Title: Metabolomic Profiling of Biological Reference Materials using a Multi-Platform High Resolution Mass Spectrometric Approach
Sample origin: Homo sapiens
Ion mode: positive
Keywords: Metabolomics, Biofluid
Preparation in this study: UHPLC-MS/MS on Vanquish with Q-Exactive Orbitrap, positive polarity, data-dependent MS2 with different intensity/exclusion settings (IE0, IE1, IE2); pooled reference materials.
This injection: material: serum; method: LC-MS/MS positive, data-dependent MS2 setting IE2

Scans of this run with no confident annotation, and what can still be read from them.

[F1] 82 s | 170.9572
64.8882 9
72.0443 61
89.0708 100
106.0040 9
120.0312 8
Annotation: No formula scored well. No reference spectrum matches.

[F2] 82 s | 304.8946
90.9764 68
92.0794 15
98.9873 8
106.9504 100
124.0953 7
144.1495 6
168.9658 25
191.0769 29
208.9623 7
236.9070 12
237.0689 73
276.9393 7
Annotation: Likely inorganic or metal-containing ion.

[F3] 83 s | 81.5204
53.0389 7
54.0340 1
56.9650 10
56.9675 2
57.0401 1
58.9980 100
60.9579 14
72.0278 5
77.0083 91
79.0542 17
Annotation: No formula scored well. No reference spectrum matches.

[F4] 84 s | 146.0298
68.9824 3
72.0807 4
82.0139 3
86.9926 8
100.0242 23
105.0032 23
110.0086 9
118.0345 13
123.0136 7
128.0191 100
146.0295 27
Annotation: Reads as magnesium adduct ion (MgC3H8NO4+).

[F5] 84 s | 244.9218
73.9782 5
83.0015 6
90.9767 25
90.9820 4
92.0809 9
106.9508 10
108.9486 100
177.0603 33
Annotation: Likely inorganic or metal-containing ion.

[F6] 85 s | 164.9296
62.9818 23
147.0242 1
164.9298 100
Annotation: Likely inorganic or metal-containing ion. This scan alone may not settle the call.

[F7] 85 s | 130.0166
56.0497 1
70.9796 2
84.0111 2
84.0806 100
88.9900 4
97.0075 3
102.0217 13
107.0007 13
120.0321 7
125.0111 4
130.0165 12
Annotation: Mass differences fit CO to 102.0217. No formula scored well. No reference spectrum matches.

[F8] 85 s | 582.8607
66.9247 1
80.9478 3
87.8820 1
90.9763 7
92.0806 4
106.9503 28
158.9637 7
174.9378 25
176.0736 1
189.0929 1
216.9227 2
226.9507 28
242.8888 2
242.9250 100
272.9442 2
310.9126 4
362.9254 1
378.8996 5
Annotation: Likely inorganic or metal-containing ion.

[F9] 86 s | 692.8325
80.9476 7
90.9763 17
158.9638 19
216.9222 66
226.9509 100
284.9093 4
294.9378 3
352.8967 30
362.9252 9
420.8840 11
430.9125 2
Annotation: Likely inorganic or metal-containing ion.

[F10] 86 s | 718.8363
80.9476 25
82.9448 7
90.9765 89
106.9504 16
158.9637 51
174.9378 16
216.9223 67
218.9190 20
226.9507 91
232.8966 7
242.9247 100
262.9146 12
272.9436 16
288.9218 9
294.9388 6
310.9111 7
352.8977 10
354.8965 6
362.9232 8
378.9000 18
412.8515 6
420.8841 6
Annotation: Reads as salt cluster ion (C10H10O20Na10K+).

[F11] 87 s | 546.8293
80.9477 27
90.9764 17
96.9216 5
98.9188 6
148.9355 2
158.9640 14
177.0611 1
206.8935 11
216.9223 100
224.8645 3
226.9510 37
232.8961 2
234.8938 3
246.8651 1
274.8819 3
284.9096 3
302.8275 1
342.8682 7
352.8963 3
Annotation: Likely inorganic or metal-containing ion.

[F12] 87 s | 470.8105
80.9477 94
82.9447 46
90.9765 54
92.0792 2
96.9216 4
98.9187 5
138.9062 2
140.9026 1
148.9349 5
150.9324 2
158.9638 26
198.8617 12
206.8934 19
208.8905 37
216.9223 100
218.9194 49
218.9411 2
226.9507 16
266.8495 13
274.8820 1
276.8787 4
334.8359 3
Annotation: Likely inorganic or metal-containing ion.

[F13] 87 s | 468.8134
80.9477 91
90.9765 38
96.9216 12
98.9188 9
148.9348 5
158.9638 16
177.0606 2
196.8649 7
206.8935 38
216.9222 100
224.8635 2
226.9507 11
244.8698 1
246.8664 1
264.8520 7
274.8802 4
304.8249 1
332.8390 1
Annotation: Likely inorganic or metal-containing ion.

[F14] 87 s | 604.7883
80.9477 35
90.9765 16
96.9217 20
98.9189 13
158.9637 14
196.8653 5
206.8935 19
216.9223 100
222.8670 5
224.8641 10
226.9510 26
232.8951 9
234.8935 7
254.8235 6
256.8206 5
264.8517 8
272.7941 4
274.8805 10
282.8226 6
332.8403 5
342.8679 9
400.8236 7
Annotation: Likely inorganic or metal-containing ion.

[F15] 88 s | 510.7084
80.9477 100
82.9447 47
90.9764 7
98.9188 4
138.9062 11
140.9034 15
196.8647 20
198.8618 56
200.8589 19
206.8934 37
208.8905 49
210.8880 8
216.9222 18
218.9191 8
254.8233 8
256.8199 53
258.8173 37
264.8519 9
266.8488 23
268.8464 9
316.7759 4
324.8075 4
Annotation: Likely inorganic or metal-containing ion.
